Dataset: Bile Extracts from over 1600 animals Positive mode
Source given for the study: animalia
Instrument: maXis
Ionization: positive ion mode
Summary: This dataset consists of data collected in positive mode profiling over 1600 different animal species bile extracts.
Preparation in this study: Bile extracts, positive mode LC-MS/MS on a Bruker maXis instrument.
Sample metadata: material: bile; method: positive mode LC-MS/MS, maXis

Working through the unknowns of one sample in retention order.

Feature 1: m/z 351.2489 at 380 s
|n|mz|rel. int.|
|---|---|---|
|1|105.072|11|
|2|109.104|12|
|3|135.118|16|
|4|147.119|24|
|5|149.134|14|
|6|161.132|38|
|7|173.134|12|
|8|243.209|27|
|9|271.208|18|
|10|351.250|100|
Small ions: 161.132 C12H17+, 135.118 C10H15+. No confident formula. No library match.

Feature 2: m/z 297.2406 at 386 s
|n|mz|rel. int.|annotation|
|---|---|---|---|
|1|95.089|13||
|2|107.086|13|C8H11+|
|3|109.103|21||
|4|121.103|13||
|5|135.118|12||
|6|153.125|24||
|7|169.159|14|C11H21O+|
|8|183.139|100|C11H19O2+|
|9|233.224|9||
|10|251.233|10||
Best ion formula, uncertain: C18H33O3+. This scan alone may not settle the call.

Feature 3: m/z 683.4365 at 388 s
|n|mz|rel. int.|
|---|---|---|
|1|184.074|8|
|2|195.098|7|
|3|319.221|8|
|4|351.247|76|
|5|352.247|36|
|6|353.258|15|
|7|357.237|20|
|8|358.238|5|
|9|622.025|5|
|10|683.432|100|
Best ion formula, uncertain: C35H64NaO11+. This ion alone may not settle the call.

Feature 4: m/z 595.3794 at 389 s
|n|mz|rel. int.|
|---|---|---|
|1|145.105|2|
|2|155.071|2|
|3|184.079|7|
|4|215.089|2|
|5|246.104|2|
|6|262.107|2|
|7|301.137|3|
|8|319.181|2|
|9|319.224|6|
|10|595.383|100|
Best ion formula, uncertain: C31H56NaO9+. This ion alone may not settle the call.

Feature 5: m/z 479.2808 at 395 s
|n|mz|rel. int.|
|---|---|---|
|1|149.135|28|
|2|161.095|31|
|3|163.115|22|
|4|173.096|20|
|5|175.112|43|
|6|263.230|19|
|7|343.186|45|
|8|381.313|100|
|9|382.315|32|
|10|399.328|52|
Mass differences fit SO3 to 399.328. No confident formula. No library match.

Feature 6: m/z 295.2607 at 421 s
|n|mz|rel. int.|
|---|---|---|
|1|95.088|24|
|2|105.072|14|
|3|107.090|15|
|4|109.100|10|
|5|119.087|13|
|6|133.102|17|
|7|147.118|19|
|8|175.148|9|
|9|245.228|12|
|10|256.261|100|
Best ion formula, uncertain: C19H35O2+. This scan alone may not settle the call. Some main peaks are unassigned, so the spectrum may be mixed.

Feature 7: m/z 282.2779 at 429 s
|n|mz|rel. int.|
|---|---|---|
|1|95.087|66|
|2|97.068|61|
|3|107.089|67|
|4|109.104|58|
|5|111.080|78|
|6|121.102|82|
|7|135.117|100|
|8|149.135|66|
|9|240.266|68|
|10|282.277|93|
Candidate ion formulas, none certain: C18H36NO+ (score 0.34, explains 32%). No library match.

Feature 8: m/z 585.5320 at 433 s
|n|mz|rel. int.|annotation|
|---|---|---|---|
|1|184.084|4||
|2|296.214|5||
|3|301.137|7||
|4|304.261|100|C18H35NNaO+|
|5|305.254|15||
|6|333.162|4||
|7|333.231|11||
|8|407.325|5||
|9|583.308|5||
Composition C36H70N2NaO2+; not identified further. This scan alone may not settle the call.

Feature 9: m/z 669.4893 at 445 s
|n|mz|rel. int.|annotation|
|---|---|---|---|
|1|146.982|50|C2H5NaO4P+|
|2|464.437|10||
|3|464.465|9||
|4|486.330|9|C24H50NNaO5P+|
|5|486.430|100||
|6|487.411|30||
|7|610.340|19||
|8|610.419|64|C32H62NNaO6P+ (loss of C3H9N)|
|9|611.427|25||
|10|667.411|9||
C35H71N2NaO6P+; most likely C35H71N2O6P as [M+Na]+. No structure assigned. Class: Sphingolipids. This scan alone may not settle the call.

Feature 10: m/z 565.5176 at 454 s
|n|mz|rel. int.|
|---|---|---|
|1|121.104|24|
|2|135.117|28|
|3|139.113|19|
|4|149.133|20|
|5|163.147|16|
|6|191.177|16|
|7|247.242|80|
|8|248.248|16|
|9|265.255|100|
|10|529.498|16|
Composition C36H69O4+; not identified further. This scan alone may not settle the call.

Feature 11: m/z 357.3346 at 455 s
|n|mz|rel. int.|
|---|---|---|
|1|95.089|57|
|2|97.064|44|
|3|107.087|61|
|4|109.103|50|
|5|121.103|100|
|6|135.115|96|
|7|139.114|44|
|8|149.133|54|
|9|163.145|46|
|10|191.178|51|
Small ions: 149.133 C11H17+, 107.087 C8H11+. No confident formula. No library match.

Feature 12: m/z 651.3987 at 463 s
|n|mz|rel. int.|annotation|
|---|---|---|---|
|1|184.074|18|C9H12O4+•|
|2|203.052|5|C6H12NaO6+|
|3|615.420|100|C35H60NaO7+ (loss of HCl)|
|4|616.425|37||
|5|617.426|9||
|6|649.386|6||
|7|651.397|64|precursor|
C35H61ClNaO7+; most likely C35H61ClO7 as [M+Na]+. No structure assigned. This scan alone may not settle the call.
Structure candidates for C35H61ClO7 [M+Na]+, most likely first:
  CCC(CCC(C)C1CCC2C3CC(Cl)C4(O)CC(OC5OC(CO)C(O)C(O)C5O)CCC4(C)C3CCC12C)C(C)C: 37%
  something else: 63%

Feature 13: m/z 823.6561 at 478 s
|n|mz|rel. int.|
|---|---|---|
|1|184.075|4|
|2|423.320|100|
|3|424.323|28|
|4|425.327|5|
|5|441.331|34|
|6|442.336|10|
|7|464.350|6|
Composition C54H88NaO4+; not identified further. This scan alone may not settle the call.

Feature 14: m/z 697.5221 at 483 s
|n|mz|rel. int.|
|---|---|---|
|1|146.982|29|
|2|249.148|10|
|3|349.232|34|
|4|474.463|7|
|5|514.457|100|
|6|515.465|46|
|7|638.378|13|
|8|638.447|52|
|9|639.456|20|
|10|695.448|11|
C37H75N2NaO6P+; most likely C37H75N2O6P as [M+Na]+. No structure assigned.

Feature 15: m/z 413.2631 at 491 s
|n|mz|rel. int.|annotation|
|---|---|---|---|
|1|95.087|91||
|2|135.118|63|C10H15+|
|3|147.117|83|C11H15+|
|4|157.106|57||
|5|159.118|68|C12H15+|
|6|175.113|93|C12H15O+|
|7|301.138|74||
|8|379.337|68||
|9|397.347|100||
|10|413.268|85|precursor|
Composition C24H38NaO4+; not identified further. This scan alone may not settle the call.

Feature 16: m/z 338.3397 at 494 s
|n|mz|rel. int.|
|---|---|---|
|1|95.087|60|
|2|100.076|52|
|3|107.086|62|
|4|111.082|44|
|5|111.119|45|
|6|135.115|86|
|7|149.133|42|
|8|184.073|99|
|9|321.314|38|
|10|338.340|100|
Mass differences fit NH3 to 321.314. Small ions: 111.082 C7H11O+, 107.086 C8H11+. No confident formula. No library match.

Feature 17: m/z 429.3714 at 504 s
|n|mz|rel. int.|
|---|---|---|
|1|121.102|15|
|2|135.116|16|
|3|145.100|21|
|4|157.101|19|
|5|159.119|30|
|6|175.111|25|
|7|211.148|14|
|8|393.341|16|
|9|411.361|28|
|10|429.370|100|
C29H49O2+; most likely C29H48O2 as [M+H]+. No structure assigned.

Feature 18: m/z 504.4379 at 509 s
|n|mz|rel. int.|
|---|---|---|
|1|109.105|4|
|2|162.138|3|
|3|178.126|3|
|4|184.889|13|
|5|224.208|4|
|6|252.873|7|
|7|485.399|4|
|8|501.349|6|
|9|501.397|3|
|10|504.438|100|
Composition C30H59NNaO3+; not identified further. This ion alone may not settle the call.

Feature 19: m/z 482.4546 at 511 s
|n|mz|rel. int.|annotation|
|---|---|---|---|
|1|196.206|13|C13H26N+|
|2|208.206|100|C14H26N+|
|3|209.209|20||
|4|226.214|13||
C30H60NO3+; most likely C30H59NO3 as [M+H]+. No structure assigned. Class: Sphingolipids. This scan alone may not settle the call.

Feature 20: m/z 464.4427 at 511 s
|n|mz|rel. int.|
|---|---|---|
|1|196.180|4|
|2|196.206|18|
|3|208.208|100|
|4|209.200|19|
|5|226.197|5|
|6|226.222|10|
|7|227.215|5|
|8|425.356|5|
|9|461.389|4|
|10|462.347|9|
Best ion formula, uncertain: C30H58NO2+.

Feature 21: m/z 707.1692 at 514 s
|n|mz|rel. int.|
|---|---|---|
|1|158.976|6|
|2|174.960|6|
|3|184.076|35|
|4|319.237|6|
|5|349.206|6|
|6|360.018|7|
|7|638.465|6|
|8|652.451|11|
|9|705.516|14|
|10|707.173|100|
Likely siloxane background ion. This scan alone may not settle the call.

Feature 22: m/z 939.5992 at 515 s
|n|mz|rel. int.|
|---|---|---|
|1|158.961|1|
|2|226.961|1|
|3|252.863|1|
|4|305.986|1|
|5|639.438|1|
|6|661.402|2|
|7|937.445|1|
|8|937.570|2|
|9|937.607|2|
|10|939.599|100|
Best ion formula, uncertain: C51H88O13P+. This scan alone may not settle the call.

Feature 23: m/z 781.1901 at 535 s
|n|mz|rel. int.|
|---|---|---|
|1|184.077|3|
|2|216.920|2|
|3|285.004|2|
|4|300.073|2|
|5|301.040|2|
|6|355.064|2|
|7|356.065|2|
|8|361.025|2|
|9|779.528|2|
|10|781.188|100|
Likely siloxane background ion. This scan alone may not settle the call.

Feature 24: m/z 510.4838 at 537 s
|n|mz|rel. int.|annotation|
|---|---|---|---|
|1|196.205|9|C13H26N+|
|2|208.205|100|C14H26N+|
|3|209.210|17||
|4|224.239|8|C15H30N+|
|5|226.215|15|C14H28NO+|
|6|227.222|5||
|7|236.236|66|C16H30N+|
|8|237.239|13||
|9|254.246|11|C16H32NO+|
|10|471.373|4||
A weak lead: Cer 32:1;O2, C32H63NO3, [M+H]+.

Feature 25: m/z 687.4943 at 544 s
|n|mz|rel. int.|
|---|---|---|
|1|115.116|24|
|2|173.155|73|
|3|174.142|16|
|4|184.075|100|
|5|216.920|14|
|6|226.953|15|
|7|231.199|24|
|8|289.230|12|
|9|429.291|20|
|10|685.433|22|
Small ions: 173.155 C10H21O2+. No confident formula. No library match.

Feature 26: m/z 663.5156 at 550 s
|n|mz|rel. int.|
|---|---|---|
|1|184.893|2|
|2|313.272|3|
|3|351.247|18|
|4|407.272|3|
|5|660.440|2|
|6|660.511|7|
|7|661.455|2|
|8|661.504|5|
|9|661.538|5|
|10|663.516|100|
Best ion formula, uncertain: C38H72NaO7+. This scan alone may not settle the call.

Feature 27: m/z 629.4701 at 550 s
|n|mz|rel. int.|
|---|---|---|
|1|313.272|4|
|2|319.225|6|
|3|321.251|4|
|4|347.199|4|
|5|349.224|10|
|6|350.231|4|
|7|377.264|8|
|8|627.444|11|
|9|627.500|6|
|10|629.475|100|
Best ion formula, uncertain: C37H66NaO6+. This scan alone may not settle the call.

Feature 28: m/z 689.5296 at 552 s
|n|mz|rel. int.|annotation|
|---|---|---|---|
|1|184.072|3||
|2|323.216|2||
|3|351.248|15|C19H36NaO4+|
|4|352.259|4||
|5|407.274|3||
|6|631.485|2||
|7|687.417|2||
|8|687.516|3||
|9|687.568|2||
|10|689.531|100|precursor|
Best ion formula, uncertain: C40H74NaO7+.

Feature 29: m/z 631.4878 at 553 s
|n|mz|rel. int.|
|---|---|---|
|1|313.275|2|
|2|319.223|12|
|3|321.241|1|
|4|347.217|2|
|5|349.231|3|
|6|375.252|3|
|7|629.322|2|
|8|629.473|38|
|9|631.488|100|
Composition C37H68NaO6+; not identified further.

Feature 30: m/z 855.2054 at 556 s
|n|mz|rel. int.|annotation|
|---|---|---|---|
|1|225.042|1||
|2|285.008|1||
|3|299.066|1|C18H12NaO3+|
|4|355.069|2|C15H15O10+|
|5|356.067|3||
|6|357.062|2||
|7|360.029|1||
|8|361.013|1||
|9|373.090|1||
|10|855.206|100|precursor|
Best ion formula, uncertain: C42H40NaO18+. This scan alone may not settle the call.
